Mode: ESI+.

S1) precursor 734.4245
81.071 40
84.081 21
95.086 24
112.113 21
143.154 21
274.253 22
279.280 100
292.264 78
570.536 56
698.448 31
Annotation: Small ions: 143.154 C8H19N2+, 112.113 C7H14N+, 95.086 C7H11+, 84.081 C5H10N+, 81.071 C6H9+. No confident formula. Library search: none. Eluted at 460 s.

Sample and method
Source given for the study: environmental samples
Mass spectrometer: Q Exactive
Preparation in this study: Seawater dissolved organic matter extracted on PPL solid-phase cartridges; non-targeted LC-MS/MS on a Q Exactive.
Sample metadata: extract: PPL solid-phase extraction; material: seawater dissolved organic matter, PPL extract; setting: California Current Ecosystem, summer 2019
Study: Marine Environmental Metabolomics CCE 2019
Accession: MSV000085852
